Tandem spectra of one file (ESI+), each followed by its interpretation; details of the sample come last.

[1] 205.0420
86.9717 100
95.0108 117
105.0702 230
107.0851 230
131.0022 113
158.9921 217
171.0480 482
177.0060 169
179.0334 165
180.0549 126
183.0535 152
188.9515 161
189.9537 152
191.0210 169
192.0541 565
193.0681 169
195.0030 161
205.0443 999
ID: Fragments with one fitting formula: 105.0702 C8H9+. Retention 2.6 min.

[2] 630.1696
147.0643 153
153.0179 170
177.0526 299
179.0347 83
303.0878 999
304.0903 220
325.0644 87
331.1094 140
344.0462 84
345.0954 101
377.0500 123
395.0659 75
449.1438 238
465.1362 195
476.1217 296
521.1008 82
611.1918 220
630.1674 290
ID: Formula candidates: C26H32NO17+, score 0.17. Retention 2.8 min.

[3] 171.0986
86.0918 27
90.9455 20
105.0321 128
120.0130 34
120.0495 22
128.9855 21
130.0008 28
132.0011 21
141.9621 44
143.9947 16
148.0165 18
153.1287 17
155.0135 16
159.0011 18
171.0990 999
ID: Tentative composition C7H16NaO3+. Another ion of the same compound would help confirm this. Retention 1.6 min.

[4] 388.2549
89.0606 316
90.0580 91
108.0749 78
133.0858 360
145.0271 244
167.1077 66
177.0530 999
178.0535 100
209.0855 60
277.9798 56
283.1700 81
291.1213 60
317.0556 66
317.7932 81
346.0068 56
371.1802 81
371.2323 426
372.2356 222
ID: Tentative composition C16H38NO9+. Another ion of the same compound would help confirm this. Retention 1.8 min.
Assigned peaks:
  89.0606 C4H9O2+
  133.0858 C6H13O3+
  145.0271 C9H5O2+
  177.0530 C10H9O3+

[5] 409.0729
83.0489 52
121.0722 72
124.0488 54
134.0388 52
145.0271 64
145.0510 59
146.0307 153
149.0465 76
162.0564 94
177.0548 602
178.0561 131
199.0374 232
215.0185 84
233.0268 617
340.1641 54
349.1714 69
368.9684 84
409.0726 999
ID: Likely O-Feruloylgalactaric acid, COc1cc(C=CC(=O)OC(C(=O)O)C(O)C(O)C(O)C(=O)O)ccc1O (C16H18O11, [M+Na]+). Likely class: Organooxygen compounds. Retention 1.5 min.
Assigned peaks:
  83.0489 C5H7O+
  145.0271 C9H5O2+
  177.0548 C10H9O3+ feruloyl acylium
  215.0185 C8H7O7+
  409.0726 C16H18NaO11+ (precursor)
Candidates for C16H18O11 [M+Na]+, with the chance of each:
  81% O-Feruloylgalactaric acid, COc1cc(C=CC(=O)OC(C(=O)O)C(O)C(O)C(O)C(=O)O)ccc1O
  19% something else

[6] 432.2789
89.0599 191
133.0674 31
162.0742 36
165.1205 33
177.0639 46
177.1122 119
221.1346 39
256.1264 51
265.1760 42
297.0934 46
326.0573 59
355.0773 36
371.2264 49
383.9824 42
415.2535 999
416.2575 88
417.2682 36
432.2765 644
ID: Likely Nonaethylene glycol, OCCOCCOCCOCCOCCOCCOCCOCCOCCO (C18H38O10, [M+NH4]+). This scan alone may not settle the call. Retention 2.0 min.
Assigned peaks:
  89.0599 C4H9O2+ (piece *CCOCCO)
  177.1122 C8H17O4+ (piece *CCOCCOCCOCCO)
  371.2264 C16H35O9+ (piece *OCCOCCOCCOCCOCCOCCOCCOCCO)
  415.2535 C18H39O10+
  432.2765 C18H42NO10+ (precursor)
Candidates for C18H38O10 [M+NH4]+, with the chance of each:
  81% Nonaethylene glycol, OCCOCCOCCOCCOCCOCCOCCOCCOCCO
  19% something else

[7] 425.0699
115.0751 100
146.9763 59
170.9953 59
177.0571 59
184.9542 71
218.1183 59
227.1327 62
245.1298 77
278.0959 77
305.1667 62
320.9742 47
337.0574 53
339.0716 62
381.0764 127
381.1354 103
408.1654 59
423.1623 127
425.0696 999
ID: Ion formula C16H18NaO12+; adduct and structure open. Another ion of the same compound would help confirm this. Retention 1.6 min.

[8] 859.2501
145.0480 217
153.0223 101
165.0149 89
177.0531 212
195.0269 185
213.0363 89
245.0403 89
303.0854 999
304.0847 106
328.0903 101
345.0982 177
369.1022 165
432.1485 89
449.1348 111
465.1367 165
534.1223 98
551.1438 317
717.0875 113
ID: Tentative composition C37H47O23+. Retention 2.4 min.
Assigned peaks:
  145.0480 C6H9O4+
  177.0531 C10H9O3+
  195.0269 C9H7O5+
  303.0854 C16H15O6+
  369.1022 C13H21O12+
  465.1367 C22H25O11+
  551.1438 C18H31O19+

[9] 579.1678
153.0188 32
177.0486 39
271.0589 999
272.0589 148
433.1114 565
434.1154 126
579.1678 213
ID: [M+H]+ of C27H30O14; a weak lead is Isorhoifolin, CC1OC(OCC2OC(Oc3cc(O)c4c(=O)cc(-c5ccc(O)cc5)oc4c3)C(O)C(O)C2O)C(O)C(O)C1O or something close to it. Retention 2.7 min.
Assigned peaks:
  271.0589 C15H11O5+
  433.1114 C21H21O10+
Candidates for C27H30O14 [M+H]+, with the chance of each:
  67% Isorhoifolin, CC1OC(OCC2OC(Oc3cc(O)c4c(=O)cc(-c5ccc(O)cc5)oc4c3)C(O)C(O)C2O)C(O)C(O)C1O
  33% something else

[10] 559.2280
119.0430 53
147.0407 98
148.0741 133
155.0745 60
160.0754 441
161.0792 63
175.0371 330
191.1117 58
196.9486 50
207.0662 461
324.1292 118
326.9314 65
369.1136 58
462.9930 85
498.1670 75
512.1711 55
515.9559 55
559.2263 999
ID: Likely formula C28H34N2O10 ([M+H]+, ion C28H35N2O10+). This scan alone may not settle the call. Retention 2.4 min.
Assigned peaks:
  147.0407 C4H7N2O4+
  148.0741 C9H10NO+
  160.0754 C10H10NO+
  175.0371 C10H7O3+
  207.0662 C11H11O4+
  324.1292 C12H22NO9+
  369.1136 C17H21O9+
  559.2263 C28H35N2O10+ (precursor)
Candidates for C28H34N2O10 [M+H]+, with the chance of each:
  12% CNCCc1c[nH]c2ccc(OC3OC(COC(=O)C=Cc4cc(OC)c(O)c(OC)c4)C(O)C(O)C3O)cc12 (in silico)
  88% something else

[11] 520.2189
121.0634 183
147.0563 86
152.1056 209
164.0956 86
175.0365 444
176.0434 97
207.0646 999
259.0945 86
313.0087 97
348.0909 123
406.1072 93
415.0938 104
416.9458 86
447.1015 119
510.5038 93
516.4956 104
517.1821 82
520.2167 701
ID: Likely formula C26H33NO10 ([M+H]+, ion C26H34NO10+). This scan alone may not settle the call. Retention 2.2 min.
Assigned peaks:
  121.0634 C8H9O+
  152.1056 C9H14NO+
  207.0646 C11H11O4+
  259.0945 C15H15O4+
  348.0909 C13H18NO10+
  520.2167 C26H34NO10+ (precursor)
Candidates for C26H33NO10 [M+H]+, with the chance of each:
  19% CNCCc1ccc(OC2OC(COC(=O)C=Cc3cc(OC)c(O)c(OC)c3)C(O)C(O)C2O)cc1 (in silico)
  81% something else

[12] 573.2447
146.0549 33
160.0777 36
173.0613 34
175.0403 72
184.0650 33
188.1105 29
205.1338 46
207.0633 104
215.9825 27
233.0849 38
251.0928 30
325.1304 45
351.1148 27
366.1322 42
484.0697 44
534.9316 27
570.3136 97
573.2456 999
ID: Tentative composition C29H37N2O10+. This scan alone may not settle the call. Retention 2.4 min.
Assigned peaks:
  205.1338 C12H17N2O+
  207.0633 C11H11O4+
  366.1322 C21H20NO5+
  573.2456 C29H37N2O10+ (precursor)

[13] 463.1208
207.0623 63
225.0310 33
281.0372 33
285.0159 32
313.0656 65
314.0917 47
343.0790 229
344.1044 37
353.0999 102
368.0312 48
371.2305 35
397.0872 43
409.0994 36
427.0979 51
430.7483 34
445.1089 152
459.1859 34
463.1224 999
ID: Tentative composition C22H23O11+. Retention 2.5 min.
Assigned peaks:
  343.0790 C18H15O7+
  353.0999 C20H17O6+
  397.0872 C21H17O8+
  427.0979 C22H19O9+
  445.1089 C22H21O10+
  463.1224 C22H23O11+ (precursor)

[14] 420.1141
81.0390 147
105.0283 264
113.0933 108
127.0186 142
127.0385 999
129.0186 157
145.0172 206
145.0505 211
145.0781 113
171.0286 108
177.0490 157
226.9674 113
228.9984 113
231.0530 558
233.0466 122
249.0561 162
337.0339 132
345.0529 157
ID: Tentative composition C16H22NO12+. This scan alone may not settle the call. Retention 1.6 min.
Assigned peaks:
  127.0385 C6H7O3+
  129.0186 C5H5O4+
  145.0505 C6H9O4+
  171.0286 C7H7O5+
  226.9674 C4H3O11+
  228.9984 C8H5O8+

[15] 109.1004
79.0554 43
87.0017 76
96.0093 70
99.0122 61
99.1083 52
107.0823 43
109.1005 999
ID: Tentative composition C8H13+. This scan alone may not settle the call. Retention 2.2 min.

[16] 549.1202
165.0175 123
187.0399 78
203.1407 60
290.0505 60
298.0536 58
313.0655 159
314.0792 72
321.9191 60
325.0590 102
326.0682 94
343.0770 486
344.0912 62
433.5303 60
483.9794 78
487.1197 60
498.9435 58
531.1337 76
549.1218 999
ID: Ion formula C25H25O14+; adduct and structure open. This scan alone may not settle the call. Retention 2.7 min.
Assigned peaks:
  165.0175 C8H5O4+
  187.0399 C11H7O3+
  203.1407 C14H19O+
  343.0770 C18H15O7+
  487.1197 C24H23O11+
  549.1218 C25H25O14+ (precursor)

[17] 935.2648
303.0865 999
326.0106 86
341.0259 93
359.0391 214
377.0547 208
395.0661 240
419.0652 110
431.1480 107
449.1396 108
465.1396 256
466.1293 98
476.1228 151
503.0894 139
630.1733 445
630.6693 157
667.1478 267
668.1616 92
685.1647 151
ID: Likely formula C39H50O26 ([M+H]+, ion C39H51O26+). Retention 2.8 min.
Assigned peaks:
  303.0865 C16H15O6+
  341.0259 C17H9O8+
  359.0391 C17H11O9+
  431.1480 C26H23O6+

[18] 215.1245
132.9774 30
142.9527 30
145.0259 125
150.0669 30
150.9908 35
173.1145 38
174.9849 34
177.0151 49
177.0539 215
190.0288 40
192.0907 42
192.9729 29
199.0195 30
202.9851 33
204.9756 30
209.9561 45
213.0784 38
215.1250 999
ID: Tentative composition C9H20NaO4+. Another ion of the same compound would help confirm this. Retention 1.7 min.

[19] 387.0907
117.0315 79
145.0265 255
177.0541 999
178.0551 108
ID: Tentatively O-Feruloylgalactaric acid, COc1cc(C=CC(=O)OC(C(=O)O)C(O)C(O)C(O)C(=O)O)ccc1O (C16H18O11, [M+H]+). Retention 1.5 min.
Assigned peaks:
  117.0315 C8H5O+
  145.0265 C9H5O2+
  177.0541 C10H9O3+
Candidates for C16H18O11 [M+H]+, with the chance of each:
  50% O-Feruloylgalactaric acid, COc1cc(C=CC(=O)OC(C(=O)O)C(O)C(O)C(O)C(=O)O)ccc1O
  50% something else

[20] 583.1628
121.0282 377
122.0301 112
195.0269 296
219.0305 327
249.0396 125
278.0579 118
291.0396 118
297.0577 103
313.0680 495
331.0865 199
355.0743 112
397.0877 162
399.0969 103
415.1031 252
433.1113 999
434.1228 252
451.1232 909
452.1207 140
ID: Tentative composition C26H31O15+. Retention 1.8 min.
Assigned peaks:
  121.0282 C7H5O2+
  195.0269 C9H7O5+
  249.0396 C12H9O6+
  297.0577 C13H13O8+
  313.0680 C17H13O6+
  331.0865 C10H19O12+
  433.1113 C21H21O10+
  451.1232 C21H23O11+

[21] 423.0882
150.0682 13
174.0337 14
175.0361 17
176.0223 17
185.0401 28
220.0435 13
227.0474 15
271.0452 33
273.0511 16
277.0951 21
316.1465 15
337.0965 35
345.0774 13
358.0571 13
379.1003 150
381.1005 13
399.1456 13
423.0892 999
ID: Tentative composition C17H20NaO11+. This scan alone may not settle the call. Retention 2.5 min.
Assigned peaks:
  175.0361 C8H8NaO3+
  185.0401 C6H10NaO5+
  271.0452 C11H11O8+
  379.1003 C16H20NaO9+
  423.0892 C17H20NaO11+ (precursor)

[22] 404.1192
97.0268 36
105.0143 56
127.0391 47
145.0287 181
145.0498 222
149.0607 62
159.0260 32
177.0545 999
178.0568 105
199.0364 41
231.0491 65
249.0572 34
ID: Likely O-Feruloylgalactaric acid, COc1cc(C=CC(=O)OC(C(=O)O)C(O)C(O)C(O)C(=O)O)ccc1O or a close isomer (C16H18O11, [M+NH4]+). Retention 1.6 min.
Assigned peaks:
  127.0391 C6H7O3+
  145.0287 C9H5O2+
  145.0498 C6H9O4+
  177.0545 C10H9O3+
  199.0364 C12H7O3+
  231.0491 C9H11O7+
Candidates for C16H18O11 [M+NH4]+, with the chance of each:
  46% O-Feruloylgalactaric acid, COc1cc(C=CC(=O)OC(C(=O)O)C(O)C(O)C(O)C(=O)O)ccc1O
  54% something else

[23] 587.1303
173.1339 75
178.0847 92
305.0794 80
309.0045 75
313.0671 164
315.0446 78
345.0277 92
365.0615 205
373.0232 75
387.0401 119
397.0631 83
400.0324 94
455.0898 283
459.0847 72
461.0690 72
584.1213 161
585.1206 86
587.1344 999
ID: Tentative composition C26H28NaO14+. This scan alone may not settle the call. Retention 2.3 min.
Assigned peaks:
  397.0631 C13H17O14+
  455.0898 C21H20NaO10+
  459.0847 C20H20NaO11+
  587.1344 C26H28NaO14+ (precursor)

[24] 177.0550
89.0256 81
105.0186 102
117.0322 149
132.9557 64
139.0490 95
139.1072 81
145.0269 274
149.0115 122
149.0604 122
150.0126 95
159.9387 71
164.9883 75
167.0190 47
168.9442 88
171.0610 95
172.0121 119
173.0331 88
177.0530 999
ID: Tentative composition C10H9O3+. Retention 1.9 min.

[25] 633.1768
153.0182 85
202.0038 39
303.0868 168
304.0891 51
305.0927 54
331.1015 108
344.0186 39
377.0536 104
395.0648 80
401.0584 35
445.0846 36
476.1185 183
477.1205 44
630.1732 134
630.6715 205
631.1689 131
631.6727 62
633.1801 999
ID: Ion formula C28H34NaO15+; adduct and structure open. Retention 2.8 min.
Assigned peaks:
  153.0182 C7H5O4+
  303.0868 C16H15O6+
  401.0584 C12H17O15+
  633.1801 C28H34NaO15+ (precursor)

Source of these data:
Organism: Citrus sinensis
MS platform: maXis 4G
Material: leaf
Extract: ethanol (100%)
Title: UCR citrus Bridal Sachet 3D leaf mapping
Keywords: citrus, orange, HLB, greening, leaf
Accession: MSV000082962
